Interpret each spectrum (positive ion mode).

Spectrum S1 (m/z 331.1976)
69.070:6[C5H9+] 70.065:7[C4H8N+] 72.081:10[C4H10N+] 83.060:9[C4H7N2+] 84.044:15[C4H6NO+] 84.081:9[C5H10N+] 86.096:100[C5H12N+] 90.055:8[C3H8NO2+] 131.118:11[C6H15N2O+] 200.103:15[C8H14N3O3+] 201.087:8[C8H13N2O4+] 218.114:8[C8H16N3O4+] 225.123:6[C11H17N2O3+] 242.150:24[C11H20N3O3+ (C3H7NO2 lost)]
Identity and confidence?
[M+H]+ of C14H26N4O5; a weak lead is Ile-Ala-Gln, CCC(C)C(N)C(=O)NC(C)C(=O)NC(CCC(N)=O)C(=O)O or something close to it. Class: Polypeptides. Confidence 0.51. Observed at 0.9 min.
Structure candidates for C14H26N4O5 [M+H]+, most likely first: Ile-Ala-Gln, CCC(C)C(N)C(=O)NC(C)C(=O)NC(CCC(N)=O)C(=O)O, p=38%; something else, p=62%

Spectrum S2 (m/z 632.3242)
56.050:5[C3H6N+] 70.065:71[C4H8N+] 72.081:13[C4H10N+] 84.044:12[C4H6NO+] 84.081:100[C5H10N+] 86.096:14[C5H12N+] 101.107:5[C5H13N2+] 102.055:6[C4H8NO2+] 110.072:7[C5H8N3+] 129.102:23[C6H13N2O+] 157.097:11[C7H13N2O2+] 185.092:6[C8H13N2O3+] 302.171:4[C13H24N3O5+] 632.323:24[C30H46N7O6S+ precursor]
Which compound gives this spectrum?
Tentative composition C30H46N7O6S+. This spectrum alone may not be enough to confirm it. Confidence 0.62. Observed at 1.0 min.
Structure candidates for C30H45N7O6S [M+H]+, most likely first: CSCCC(NC(=O)C(C)N)C(=O)NC(CCCCN)C(=O)N1CCCC1C(=O)NC(Cc1c[nH]c2ccccc12)C(=O)O, p=27%; something else, p=73%

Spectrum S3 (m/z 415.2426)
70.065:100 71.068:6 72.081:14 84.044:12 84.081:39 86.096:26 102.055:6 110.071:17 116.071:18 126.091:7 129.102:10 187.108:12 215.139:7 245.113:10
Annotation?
Tentative formulas, best first: C19H32N6NaO3+ 0.41; C20H35N2O7+ 0.10. Low-mass fragments fit 129.102 C6H13N2O+, 126.091 C7H12NO+, 116.071 C5H10NO2+, 110.071 C5H8N3+, 102.055 C4H8NO2+, 86.096 C5H12N+, 84.081 C5H10N+, 84.044 C4H6NO+, 72.081 C4H10N+, 70.065 C4H8N+. Observed at 1.0 min.

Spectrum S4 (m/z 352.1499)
70.065:22[C4H8N+] 72.081:21[C4H10N+] 84.044:19[C4H6NO+] 84.081:18[C5H10N+] 86.096:20[C5H12N+] 102.055:11[C4H8NO2+] 110.071:21[C5H8N3+] 120.081:100[C8H10N+] 129.102:8[C6H13N2O+] 136.076:11[C8H10NO+] 148.061:8[C5H10NO4+] 166.086:11[C9H12NO2+] 177.102:16[C10H13N2O+] 274.092:10
Annotation?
C16H22N3O6+; most likely C16H21N3O6 as [M+H]+. No structure assigned. Confidence 0.98. Observed at 1.1 min.
Structure candidates for C16H21N3O6 [M+H]+, most likely first: Gly-Phe-Glu, NCC(=O)NC(Cc1ccccc1)C(=O)NC(CCC(=O)O)C(=O)O, p=7%; Phe-Glu-Gly, NC(Cc1ccccc1)C(=O)NC(CCC(=O)O)C(=O)NCC(=O)O, p=4%; something else, p=89%

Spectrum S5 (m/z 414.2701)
70.065:100[C4H8N+] 72.081:12[C4H10N+] 84.044:7[C4H6NO+] 84.081:52[C5H10N+] 86.096:26[C5H12N+] 110.071:12[C5H8N3+] 116.071:7[C5H10NO2+] 127.087:14[C6H11N2O+] 129.102:34[C6H13N2O+] 155.081:8[C7H11N2O2+] 187.108:9[C8H15N2O3+] 215.139:22[C10H19N2O3+] 229.155:10[C11H21N2O3+] 414.274:36[C19H36N5O5+ precursor]
Which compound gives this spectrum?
C19H36N5O5+; most likely C19H35N5O5 as [M+H]+. No structure assigned. Confidence 0.87. Observed at 1.2 min.

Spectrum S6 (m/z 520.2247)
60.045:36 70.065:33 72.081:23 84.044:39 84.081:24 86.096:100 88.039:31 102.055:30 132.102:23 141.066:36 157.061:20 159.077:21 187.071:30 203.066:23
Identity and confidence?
Tentative formulas, best first: C20H34N5O11+ 0.57. Top candidate: [M+H]+ of C20H33N5O11. Assuming C20H34N5O11+: main product ions: 203.066 C7H11N2O5+, 187.071 C7H11N2O4+, 159.077 C6H11N2O3+, 157.061 C6H9N2O3+, 141.066 C6H9N2O2+, 132.102 C6H14NO2+, 102.055 C4H8NO2+, 88.039 C3H6NO2+, 86.096 C5H12N+, 84.081 C5H10N+, 84.044 C4H6NO+, 72.081 C4H10N+, 70.065 C4H8N+, 60.045 C2H6NO+. Observed at 1.6 min.

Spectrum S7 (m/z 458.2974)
70.065:65[C4H8N+] 71.069:8 72.081:61[C4H10N+] 84.044:7[C4H6NO+] 84.081:10[C5H10N+] 86.096:100[C5H12N+] 116.071:8[C5H10NO2+] 120.081:7[C8H10N+] 129.102:11[C6H13N2O+] 132.102:8[C6H14NO2+] 200.139:7[C9H18N3O2+] 228.134:19[C10H18N3O3+] 229.155:9[C11H21N2O3+] 230.158:8
What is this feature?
C21H40N5O6+; most likely C21H39N5O6 as [M+H]+. No structure assigned. Confidence 0.85. Observed at 2.3 min.

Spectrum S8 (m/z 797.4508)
70.065:100[C4H8N+] 72.081:55[C4H10N+] 84.044:8[C4H6NO+] 86.096:37[C5H12N+] 87.055:6[C3H7N2O+] 120.081:5[C8H10N+] 130.050:9[C5H8NO3+] 147.076:11[C5H11N2O3+] 167.081:12[C8H11N2O2+] 184.108:6[C8H14N3O2+] 212.103:32[C9H14N3O3+] 214.119:6[C9H16N3O3+] 325.187:8 471.256:39
Which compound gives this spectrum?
C35H61N10O11+; most likely C35H60N10O11 as [M+H]+. No structure assigned. Class: Polypeptides. Confidence 0.76. Observed at 2.3 min.

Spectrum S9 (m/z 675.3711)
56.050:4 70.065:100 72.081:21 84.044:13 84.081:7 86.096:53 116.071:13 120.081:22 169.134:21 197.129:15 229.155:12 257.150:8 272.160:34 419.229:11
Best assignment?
Low-mass fragments fit 169.134 C9H17N2O+, 120.081 C8H10N+, 116.071 C5H10NO2+, 86.096 C5H12N+, 84.081 C5H10N+, 84.044 C4H6NO+, 72.081 C4H10N+, 70.065 C4H8N+. Observed at 2.4 min.

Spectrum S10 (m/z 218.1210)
55.055:33[C4H7+] 58.995:58[C2H3S+] 70.065:36[C4H8N+] 72.081:40[C4H10N+] 84.081:41[C5H10N+] 86.096:82[C5H12N+] 87.026:35[C4H7S+] 95.085:46[C7H11+] 114.128:69[C7H16N+] 120.081:32[C8H10N+ (C2H10O2S lost)] 158.118:32[C8H16NO2+ (C2H4S lost)] 172.116:31[C9H18NS+ (CH2O2 lost)] 201.095:84[C10H17O2S+ (NH3 lost)] 218.121:100[C10H20NO2S+ precursor]
Annotation?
Tentatively 2-hexyl-1,3-thiazolidine-4-carboxylic acid, CCCCCCC1NC(C(=O)O)CS1 (C10H19NO2S, [M+H]+). Class: Carboxylic acids and derivatives. This scan alone may not settle the call. Confidence 0.50. Observed at 2.5 min.
Structure candidates for C10H19NO2S [M+H]+, most likely first: 2-hexyl-1,3-thiazolidine-4-carboxylic acid, CCCCCCC1NC(C(=O)O)CS1, p=50%; something else, p=50%

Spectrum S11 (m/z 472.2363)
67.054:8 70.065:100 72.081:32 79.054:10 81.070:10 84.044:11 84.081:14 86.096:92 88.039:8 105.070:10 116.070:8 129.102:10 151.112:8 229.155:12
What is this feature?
Low-mass fragments fit 151.112 C10H15O+, 129.102 C6H13N2O+, 116.070 C5H10NO2+, 105.070 C8H9+, 88.039 C3H6NO2+, 86.096 C5H12N+, 84.081 C5H10N+, 84.044 C4H6NO+, 81.070 C6H9+, 79.054 C6H7+, 72.081 C4H10N+, 70.065 C4H8N+, 67.054 C5H7+. Observed at 2.5 min.

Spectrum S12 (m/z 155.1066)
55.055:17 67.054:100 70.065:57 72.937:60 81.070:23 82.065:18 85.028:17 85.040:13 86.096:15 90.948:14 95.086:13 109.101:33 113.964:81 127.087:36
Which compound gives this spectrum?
Losses from the precursor: CH2O2 to 109.101, C2H4O2 to 95.086. Low-mass fragments fit 127.087 C6H11N2O+, 109.101 C8H13+, 95.086 C7H11+, 86.096 C5H12N+, 85.040 C3H5N2O+, 85.028 C4H5O2+, 82.065 C5H8N+, 81.070 C6H9+, 67.054 C5H7+, 55.055 C4H7+. Observed at 2.6 min.

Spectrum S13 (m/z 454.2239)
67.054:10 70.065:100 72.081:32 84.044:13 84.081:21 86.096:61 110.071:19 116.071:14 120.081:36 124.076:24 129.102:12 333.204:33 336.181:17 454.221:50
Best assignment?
Tentative formulas, best first: C27H28N5O2+ 0.49. Low-mass fragments fit 129.102 C6H13N2O+, 124.076 C7H10NO+, 120.081 C8H10N+, 116.071 C5H10NO2+, 110.071 C5H8N3+, 86.096 C5H12N+, 84.081 C5H10N+, 84.044 C4H6NO+, 72.081 C4H10N+, 70.065 C4H8N+, 67.054 C5H7+. Observed at 2.6 min.

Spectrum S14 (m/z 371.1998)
70.065:52[C4H8N+] 72.081:27[C4H10N+] 86.096:43[C5H12N+] 110.071:21 116.071:11[C5H10NO2+] 124.022:15[C6H6NS+] 126.037:14[C6H8NS+] 170.027:30[C7H8NO2S+] 178.086:12[C10H12NO2+] 180.084:33[C10H14NS+] 226.090:87[C11H16NO2S+] 236.147:17[C14H22NS+] 250.180:31[C15H24NO2+] 282.152:100[C15H24NO2S+ (C3H7NO2 lost)]
What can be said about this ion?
Tentative composition C18H31N2O4S+. Confidence 0.52. Observed at 2.6 min.

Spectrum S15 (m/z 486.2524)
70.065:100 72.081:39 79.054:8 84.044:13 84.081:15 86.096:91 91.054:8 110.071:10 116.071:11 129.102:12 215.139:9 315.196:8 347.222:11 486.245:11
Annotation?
Tentative formulas, best first: C25H36N5O3S+ 0.17. Low-mass fragments fit 129.102 C6H13N2O+, 116.071 C5H10NO2+, 110.071 C5H8N3+, 91.054 C7H7+, 86.096 C5H12N+, 84.081 C5H10N+, 84.044 C4H6NO+, 79.054 C6H7+, 72.081 C4H10N+, 70.065 C4H8N+. Observed at 2.6 min.

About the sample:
Organism: Mus musculus
MS platform: Q Exactive
Method: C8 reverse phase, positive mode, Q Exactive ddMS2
Health: healthy
Setting: duodenum
Time: 89 days post infection
Distance from anus: 50 cm
Treatment: uninfected control
Material: small intestine tissue
Study: Mice GIMap Small-Intestine Positive
Accession: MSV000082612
